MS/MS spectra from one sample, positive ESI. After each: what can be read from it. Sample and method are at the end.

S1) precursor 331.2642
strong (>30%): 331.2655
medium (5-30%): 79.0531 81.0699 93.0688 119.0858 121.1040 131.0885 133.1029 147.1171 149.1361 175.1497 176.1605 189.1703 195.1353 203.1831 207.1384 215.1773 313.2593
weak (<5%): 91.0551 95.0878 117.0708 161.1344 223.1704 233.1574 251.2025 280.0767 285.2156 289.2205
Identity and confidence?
The ion is C22H35O2+. RT = 9.7 min

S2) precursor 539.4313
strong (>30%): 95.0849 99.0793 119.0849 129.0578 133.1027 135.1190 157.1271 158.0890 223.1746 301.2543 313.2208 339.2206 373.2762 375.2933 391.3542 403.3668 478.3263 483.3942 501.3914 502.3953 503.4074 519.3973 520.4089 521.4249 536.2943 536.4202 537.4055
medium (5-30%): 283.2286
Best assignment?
Ion formula probably C32H59O6+. This scan alone may not settle the call. Some main peaks are unassigned, so the spectrum may be mixed. RT = 9.9 min

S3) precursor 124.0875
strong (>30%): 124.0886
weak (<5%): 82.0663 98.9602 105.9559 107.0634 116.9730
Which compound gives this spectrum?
Ion C6H10N3+, likely [M+H]+ of C6H9N3; structure open. RT = 9.7 min

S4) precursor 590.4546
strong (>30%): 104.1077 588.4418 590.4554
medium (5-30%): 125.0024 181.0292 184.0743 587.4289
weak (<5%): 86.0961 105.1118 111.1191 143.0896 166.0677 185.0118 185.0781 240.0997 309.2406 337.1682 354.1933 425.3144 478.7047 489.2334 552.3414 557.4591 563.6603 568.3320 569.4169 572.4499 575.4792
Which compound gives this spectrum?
Tentatively the lipid LPC O-24:2 (C32H64NO6P, [M+H]+). RT = 9.9 min.
Fragment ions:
  86.0961: C5H12N+
  104.1077: C5H14NO+
  184.0743: C5H15NO4P+
  240.0997: C8H19NO5P+
  590.4554: C32H65NO6P+ (precursor)

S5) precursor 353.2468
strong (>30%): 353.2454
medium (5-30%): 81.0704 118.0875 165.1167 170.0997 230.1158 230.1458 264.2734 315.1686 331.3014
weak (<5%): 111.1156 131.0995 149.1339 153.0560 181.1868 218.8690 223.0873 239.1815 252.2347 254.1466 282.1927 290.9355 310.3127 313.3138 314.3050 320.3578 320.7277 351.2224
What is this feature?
The ion is C22H34NaO2+. Another ion of the same compound would help confirm this. RT = 9.7 min

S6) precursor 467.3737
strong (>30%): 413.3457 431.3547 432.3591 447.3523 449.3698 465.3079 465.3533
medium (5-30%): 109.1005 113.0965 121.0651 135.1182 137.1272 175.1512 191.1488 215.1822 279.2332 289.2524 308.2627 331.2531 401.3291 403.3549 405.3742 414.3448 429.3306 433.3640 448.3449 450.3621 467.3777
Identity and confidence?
Ion formula probably C28H51O5+. RT = 9.7 min

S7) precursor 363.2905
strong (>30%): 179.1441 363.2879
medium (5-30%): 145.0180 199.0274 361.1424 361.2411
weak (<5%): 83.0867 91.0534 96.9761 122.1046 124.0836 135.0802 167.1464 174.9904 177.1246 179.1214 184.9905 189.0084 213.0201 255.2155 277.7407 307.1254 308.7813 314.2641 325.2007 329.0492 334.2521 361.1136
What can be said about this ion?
Ion formula probably C23H39O3+. RT = 9.8 min.
Fragment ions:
  83.0867: C6H11+
  91.0534: C7H7+
  135.0802: C9H11O+
  179.1441: C12H19O+
  363.2879: C23H39O3+ (precursor)

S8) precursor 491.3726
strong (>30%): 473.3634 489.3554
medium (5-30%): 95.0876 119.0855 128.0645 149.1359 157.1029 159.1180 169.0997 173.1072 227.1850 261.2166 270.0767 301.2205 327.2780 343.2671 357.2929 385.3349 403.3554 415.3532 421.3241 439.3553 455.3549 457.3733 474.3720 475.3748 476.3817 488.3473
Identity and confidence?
The ion is C30H51O5+. This scan alone may not settle the call. RT = 9.8 min

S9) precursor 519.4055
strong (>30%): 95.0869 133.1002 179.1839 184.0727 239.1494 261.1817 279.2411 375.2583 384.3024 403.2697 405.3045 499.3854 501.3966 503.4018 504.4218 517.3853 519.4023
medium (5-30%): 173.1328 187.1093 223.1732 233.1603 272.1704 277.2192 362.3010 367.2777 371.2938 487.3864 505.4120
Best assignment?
Precursor loses H2O to 501.3966. Small ions: 95.0869 C7H11+. No confident formula. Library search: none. RT = 9.7 min

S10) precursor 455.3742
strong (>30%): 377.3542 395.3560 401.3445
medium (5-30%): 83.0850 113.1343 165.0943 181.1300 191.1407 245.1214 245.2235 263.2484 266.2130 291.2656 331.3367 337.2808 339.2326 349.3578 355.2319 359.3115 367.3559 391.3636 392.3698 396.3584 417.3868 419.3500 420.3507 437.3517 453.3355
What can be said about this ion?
Ion formula probably C27H51O5+. This scan alone may not settle the call. RT = 9.9 min

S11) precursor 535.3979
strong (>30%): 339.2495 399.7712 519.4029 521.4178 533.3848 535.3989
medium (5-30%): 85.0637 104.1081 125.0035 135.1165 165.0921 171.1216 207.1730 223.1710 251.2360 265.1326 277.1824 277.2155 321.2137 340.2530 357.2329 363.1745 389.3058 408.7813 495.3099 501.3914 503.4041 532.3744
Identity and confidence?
Small ions: 104.1081 C5H14NO+. No confident formula. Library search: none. RT = 9.8 min

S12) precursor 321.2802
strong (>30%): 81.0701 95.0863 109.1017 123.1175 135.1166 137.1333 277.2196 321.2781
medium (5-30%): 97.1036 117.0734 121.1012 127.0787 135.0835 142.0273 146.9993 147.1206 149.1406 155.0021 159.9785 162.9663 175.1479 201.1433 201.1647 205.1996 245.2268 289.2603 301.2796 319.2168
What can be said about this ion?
Ion formula probably C21H37O2+. RT = 9.7 min.
Fragment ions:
  81.0701: C6H9+
  95.0863: C7H11+
  109.1017: C8H13+
  121.1012: C9H13+
  123.1175: C9H15+
  135.1166: C10H15+
  137.1333: C10H17+
  175.1479: C13H19+
  245.2268: C18H29+ (C3H8O2 lost)
  277.2196: C18H29O2+ (C3H8 lost)
  321.2781: C21H37O2+ (precursor)

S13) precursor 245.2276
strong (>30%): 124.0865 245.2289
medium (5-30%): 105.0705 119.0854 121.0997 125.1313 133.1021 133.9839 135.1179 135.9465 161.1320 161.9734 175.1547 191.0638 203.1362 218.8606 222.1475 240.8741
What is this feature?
Ion formula probably C18H29+. This scan alone may not settle the call. Some main peaks are unassigned, so the spectrum may be mixed. RT = 9.7 min

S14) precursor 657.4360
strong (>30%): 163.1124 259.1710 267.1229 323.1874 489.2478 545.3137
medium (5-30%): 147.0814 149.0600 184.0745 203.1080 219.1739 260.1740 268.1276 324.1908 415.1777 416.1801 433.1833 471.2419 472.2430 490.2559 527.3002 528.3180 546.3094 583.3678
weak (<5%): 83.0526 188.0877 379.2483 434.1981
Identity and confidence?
Tentatively CC(C)(C)c1cc(CCC(=O)OCC(CO)(CO)COC(=O)CCc2cc(C(C)(C)C)c(O)c(C(C)(C)C)c2)cc(C(C)(C)C)c1O (C39H60O8, [M+H]+). RT = 9.9 min.
Chance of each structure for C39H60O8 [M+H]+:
  CC(C)(C)c1cc(CCC(=O)OCC(CO)(CO)COC(=O)CCc2cc(C(C)(C)C)c(O)c(C(C)(C)C)c2)cc(C(C)(C)C)c1O 0.58
  CC(C)(C)c1cc(CCC(=O)OCC(C)(COC(=O)CCc2cc(C(C)(C)C)c(O)c(C(C)(C)C)c2)C(O)O)cc(C(C)(C)C)c1O 0.04
  other 0.38
Fragment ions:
  147.0814: C10H11O+
  149.0600: C9H9O2+
  163.1124: C11H15O+
  203.1080: C13H15O2+
  219.1739: C15H23O+
  259.1710: C17H23O2+
  267.1229: C14H19O5+
  323.1874: C18H27O5+
  379.2483: C22H35O5+
  415.1777: C23H27O7+
  471.2419: C27H35O7+
  489.2478: C27H37O8+
  527.3002: C31H43O7+
  545.3137: C31H45O8+
  583.3678: C35H51O7+ (C4H10O lost)

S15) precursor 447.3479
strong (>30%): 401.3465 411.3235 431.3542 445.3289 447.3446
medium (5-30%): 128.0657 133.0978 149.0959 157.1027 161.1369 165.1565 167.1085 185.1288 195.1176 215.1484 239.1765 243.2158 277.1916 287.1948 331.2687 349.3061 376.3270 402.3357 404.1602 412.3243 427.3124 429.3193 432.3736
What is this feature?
Small ions: 157.1027 C12H13+. No confident formula. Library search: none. RT = 9.9 min

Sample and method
Organism or sample type: Homo sapiens
Acquired on: maXis 4G
Preparation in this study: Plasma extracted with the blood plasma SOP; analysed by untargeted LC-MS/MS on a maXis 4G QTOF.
Material: blood plasma
Clinical group: healthy
Title: Nobel twin study blood plasma
